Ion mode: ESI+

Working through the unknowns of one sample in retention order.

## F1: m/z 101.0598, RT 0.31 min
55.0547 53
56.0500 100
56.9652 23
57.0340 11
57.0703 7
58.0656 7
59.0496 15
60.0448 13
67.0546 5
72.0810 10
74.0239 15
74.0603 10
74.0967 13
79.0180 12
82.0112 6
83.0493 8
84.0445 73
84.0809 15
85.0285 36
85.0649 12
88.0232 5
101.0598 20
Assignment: Losses from the precursor: C2H2O to 59.0496, CH2O2 to 55.0547. Fragments with one fitting formula: 85.0649 C5H9O+, 85.0285 C4H5O2+, 83.0493 C5H7O+, 67.0546 C5H7+, 60.0448 C2H6NO+, 59.0496 C3H7O+, 57.0703 C4H9+, 57.0340 C3H5O+, 56.0500 C3H6N+, 55.0547 C4H7+.

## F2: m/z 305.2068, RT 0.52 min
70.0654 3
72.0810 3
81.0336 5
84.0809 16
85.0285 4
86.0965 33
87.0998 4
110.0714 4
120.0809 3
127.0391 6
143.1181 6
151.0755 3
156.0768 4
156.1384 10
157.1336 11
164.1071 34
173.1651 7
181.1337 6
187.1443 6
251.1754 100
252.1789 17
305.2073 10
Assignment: Losses from the precursor: 3 H2O to 251.1754. Ranked ion formulas (unconfirmed): C14H29N2O5+ (score 0.59, explains 81%). The first would be C14H28N2O5 as [M+H]+. Assuming C14H29N2O5+: fragment formulas: 251.1754 C14H23N2O2+, 187.1443 C9H19N2O2+, 173.1651 C9H21N2O+, 164.1071 C10H14NO+, 157.1336 C8H17N2O+, 156.1384 C9H18NO+, 143.1181 C7H15N2O+, 127.0391 C6H7O3+, 86.0965 C5H12N+, 84.0809 C5H10N+, 81.0336 C5H5O+.

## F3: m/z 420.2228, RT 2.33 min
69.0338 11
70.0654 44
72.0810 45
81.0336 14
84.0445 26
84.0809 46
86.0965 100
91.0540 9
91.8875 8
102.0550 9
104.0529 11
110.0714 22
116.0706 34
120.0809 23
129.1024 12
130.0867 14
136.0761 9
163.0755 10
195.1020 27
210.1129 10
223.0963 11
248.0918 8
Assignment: Best ion formula, uncertain: C19H34NO9+. A better scan would help confirm this.
Peak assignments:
- 69.0338 C4H5O+
- 81.0336 C5H5O+
- 91.0540 C7H7+
- 163.0755 C10H11O2+
- 195.1020 C11H15O3+
- 210.1129 C11H16NO3+
- 223.0963 C12H15O4+ loss of C7H19NO5
